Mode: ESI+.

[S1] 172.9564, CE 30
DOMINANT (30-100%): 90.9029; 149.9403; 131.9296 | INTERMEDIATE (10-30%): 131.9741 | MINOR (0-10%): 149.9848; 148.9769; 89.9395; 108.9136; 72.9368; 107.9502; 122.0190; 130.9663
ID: Likely inorganic or metal-containing ion. Estimated probability 0.80.

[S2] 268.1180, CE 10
DOMINANT (30-100%): 268.1178 [precursor]; 232.0966 [C13H14NO3+ (loss of 2 H2O)]; 250.1072 [C13H16NO4+ (loss of H2O)] | INTERMEDIATE (10-30%): 244.9199; 244.8862; 203.9028; 244.9641; 80.9470; 221.9139 | MINOR (0-10%): 245.0462; 222.1121 [C12H16NO3+ (loss of CH2O2)]; 245.8753; 227.9951; 233.1001; 204.1012 [C12H14NO2+ (loss of CH2O2 + H2O)]; 239.1489; 245.9457; 226.9533; 226.9093; 244.9967; 204.9327; 203.9587; 195.1222; 249.1843
ID: Best ion formula, uncertain: C13H18NO5+. Estimated probability 0.81.

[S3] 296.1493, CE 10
DOMINANT (30-100%): 296.1491 [precursor] | MINOR (0-10%): 237.0756 [C12H13O5+ (loss of C3H9N)]; 85.0283 [C4H5O2+]; 60.0807 [C3H10N+]; 232.9281
ID: Best ion formula, uncertain: C15H22NO5+. Estimated probability 0.84.
Ranked candidates for C15H21NO5 [M+H]+: 4-hydroxyphenylacetoylcarnitine, C[N+](C)(C)CC(CC(=O)[O-])OC(=O)Cc1ccc(O)cc1: 18%; C[N+](C)(C)CC(CC(=O)[O-])OC(=O)Cc1ccccc1O (in silico): 4%; C[N+](C)(C)CC(CC(=O)[O-])OC(=O)Cc1cccc(O)c1 (in silico): 3%; none of these: 75%

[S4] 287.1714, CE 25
DOMINANT (30-100%): 72.0810 [C4H10N+]; 241.0020; 225.1710 [C11H21N4O+ (loss of CH2O3)]; 269.1609 [C12H21N4O3+ (loss of H2O)] | INTERMEDIATE (10-30%): 208.1445 [C11H18N3O+ (loss of CH5NO3)]; 175.1191 [C6H15N4O2+]; 222.9914; 163.1230 [C10H15N2+]; 166.1227 [C10H16NO+]; 86.0966 [C5H12N+] | MINOR (0-10%): 269.2265; 197.1286 [C10H17N2O2+ (loss of C2H6N2O2)]; 189.0072; 84.0445 [C4H6NO+]; 157.1336 [C8H17N2O+]; 70.0653 [C4H8N+]; 102.0550 [C4H8NO2+]; 71.0858 [C5H11+]; 114.1027 [C5H12N3+]; 187.1078 [C8H15N2O3+]; 55.0544 [C4H7+]; 271.1768; 154.0864 [C8H12NO2+]; 169.0970 [C8H13N2O2+]; 182.0272; 177.0071; 165.1386 [C10H17N2+]; 116.0705 [C5H10NO2+]; 219.0177; 270.1812; 57.0700 [C4H9+]; 205.0022; 197.0122
ID: Best ion formula, uncertain: C12H23N4O4+. Estimated probability 0.84.

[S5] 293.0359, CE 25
DOMINANT (30-100%): 213.0788 [C10H14ClN2O+ (loss of SO3)] | INTERMEDIATE (10-30%): 293.0359 [precursor] | MINOR (0-10%): 214.0824
ID: Likely formula C10H13ClN2O4S ([M+H]+, ion C10H14ClN2O4S+). Estimated probability 0.87.
Ranked candidates for C10H13ClN2O4S [M+H]+: O=S(=O)(O)Oc1cc(N2CCNCC2)ccc1Cl (in silico): 10%; none of these: 90%

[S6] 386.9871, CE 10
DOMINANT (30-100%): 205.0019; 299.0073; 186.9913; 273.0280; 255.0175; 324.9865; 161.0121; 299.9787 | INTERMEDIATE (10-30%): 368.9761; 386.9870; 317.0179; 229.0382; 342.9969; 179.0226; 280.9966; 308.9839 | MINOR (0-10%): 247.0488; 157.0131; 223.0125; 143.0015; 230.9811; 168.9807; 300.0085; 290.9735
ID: Likely metal adduct ion. This scan alone may not settle the call. Estimated probability 0.80.

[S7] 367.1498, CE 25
DOMINANT (30-100%): 188.0707 [C11H10NO2+]; 343.8810; 229.0972 [C13H13N2O2+]; 230.0814 [C13H12NO3+]; 205.0972 [C11H13N2O2+] | INTERMEDIATE (10-30%): 247.1079 [C13H15N2O3+]; 332.1132 [C17H18NO6+ (loss of H2O + NH3)]; 191.0816 [C10H11N2O2+]; 258.1125 [C15H16NO3+]; 315.8856; 257.9729; 325.8713; 276.1232 [C15H18NO4+ (loss of C2H5NO3)]; 144.0809 [C10H10N+]; 343.7749; 367.1505 [precursor] | MINOR (0-10%): 85.0285 [C4H5O2+]; 156.0813 [C11H10N+]; 344.8815; 202.0860 [C12H12NO2+]; 349.1390 [C17H21N2O6+ (loss of H2O)]; 132.0809 [C9H10N+]; 189.0741; 130.0651 [C9H8N+]; 278.9010; 84.9597; 253.8852; 331.1299; 294.8950; 280.8140; 350.1246; 309.9684; 218.0660 [C8H12NO6+]; 327.0326; 253.9044; 235.8940
ID: Likely formula C17H22N2O7 ([M+H]+, ion C17H23N2O7+). Estimated probability 0.71.
Ranked candidates for C17H22N2O7 [M+H]+: Tryptophan 2-C-mannoside, NC(Cc1c(C2OC(CO)C(O)C(O)C2O)[nH]c2ccccc12)C(=O)O: 11%; 1-beta-D-Glucopyranosyl-L-tryptophan, NC(Cc1cn(C2OC(CO)C(O)C(O)C2O)c2ccccc12)C(=O)O: 5%; none of these: 84%

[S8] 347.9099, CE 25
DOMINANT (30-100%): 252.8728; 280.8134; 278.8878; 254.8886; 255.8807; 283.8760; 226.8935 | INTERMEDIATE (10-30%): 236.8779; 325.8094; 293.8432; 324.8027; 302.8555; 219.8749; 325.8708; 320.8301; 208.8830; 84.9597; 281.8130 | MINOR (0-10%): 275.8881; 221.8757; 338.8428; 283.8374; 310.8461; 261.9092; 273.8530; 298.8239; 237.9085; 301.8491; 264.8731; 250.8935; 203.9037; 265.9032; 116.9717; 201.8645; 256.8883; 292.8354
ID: Likely inorganic or metal-containing ion. Estimated probability 0.80.

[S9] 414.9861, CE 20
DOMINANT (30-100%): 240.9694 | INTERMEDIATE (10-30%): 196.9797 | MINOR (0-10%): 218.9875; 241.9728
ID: Likely inorganic or metal-containing ion. Estimated probability 0.80.

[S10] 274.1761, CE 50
DOMINANT (30-100%): 86.0601 [C4H8NO+]; 154.0863 [C8H12NO2+] | INTERMEDIATE (10-30%): 144.1019 [C7H14NO2+]; 110.0713 [C5H8N3+]; 82.0652 [C5H8N+]; 126.0913 [C7H12NO+] | MINOR (0-10%): 62.0601 [C2H8NO+]; 110.0601 [C6H8NO+]; 180.0808; 55.0543 [C4H7+]; 91.0543 [C7H7+]; 105.0699 [C8H9+]; 153.1022 [C8H13N2O+]; 84.9597; 102.0914 [C5H12NO+]; 83.0492 [C5H7O+]; 181.0890; 58.0652 [C3H8N+]
ID: Best ion formula, uncertain: C12H24N3O4+. Estimated probability 0.54.

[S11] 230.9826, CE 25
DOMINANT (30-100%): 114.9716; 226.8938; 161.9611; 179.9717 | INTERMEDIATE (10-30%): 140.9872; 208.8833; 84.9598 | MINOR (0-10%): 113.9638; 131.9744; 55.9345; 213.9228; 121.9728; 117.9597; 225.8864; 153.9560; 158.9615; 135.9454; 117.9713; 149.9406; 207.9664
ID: Likely inorganic or metal-containing ion. Estimated probability 0.80.

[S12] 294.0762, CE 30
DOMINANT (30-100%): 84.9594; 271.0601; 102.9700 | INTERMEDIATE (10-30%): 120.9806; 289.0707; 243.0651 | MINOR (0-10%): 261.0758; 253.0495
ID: Likely calcium adduct ion: CaC11H19O5Na+. Estimated probability 0.55.

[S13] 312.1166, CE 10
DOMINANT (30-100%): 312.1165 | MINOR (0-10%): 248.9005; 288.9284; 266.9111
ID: Best ion formula, uncertain: C17H18N3OS+. This scan alone may not settle the call.

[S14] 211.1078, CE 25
DOMINANT (30-100%): 211.1078 [precursor]; 70.0651 [C4H8N+] | INTERMEDIATE (10-30%): 86.0601 [C4H8NO+] | MINOR (0-10%): 126.0388; 114.0550 [C5H8NO2+ (loss of C5H7NO)]; 117.0336 [C8H5O+ (loss of C2H10N2O2)]; 56.9648; 98.0601 [C5H8NO+]; 136.0758 [C8H10NO+ (loss of C2H5NO2)]; 134.0965 [C9H12N+ (loss of CH3NO3)]; 84.9597
ID: Likely formula C10H14N2O3 ([M+H]+, ion C10H15N2O3+). Estimated probability 0.83.
Ranked candidates for C10H14N2O3 [M+H]+: Cyclic-Pro-hyp, O=C1C2CC(O)CN2C(=O)C2CCCN12: 53%; C=CCC1C(=O)N2CCCC2C(=O)N1O: 6%; none of these: 41%

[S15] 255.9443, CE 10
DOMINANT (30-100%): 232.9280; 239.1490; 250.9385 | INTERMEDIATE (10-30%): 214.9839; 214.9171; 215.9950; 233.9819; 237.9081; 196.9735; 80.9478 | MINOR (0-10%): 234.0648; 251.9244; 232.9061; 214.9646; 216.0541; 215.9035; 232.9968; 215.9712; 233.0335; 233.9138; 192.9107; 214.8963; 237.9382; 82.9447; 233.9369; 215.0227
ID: Likely inorganic or metal-containing ion. Estimated probability 0.65.

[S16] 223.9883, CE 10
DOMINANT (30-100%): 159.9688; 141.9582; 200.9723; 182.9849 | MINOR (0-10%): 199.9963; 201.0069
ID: Likely inorganic or metal-containing ion. Estimated probability 0.80.

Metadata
Study organism: Homo sapiens
Title: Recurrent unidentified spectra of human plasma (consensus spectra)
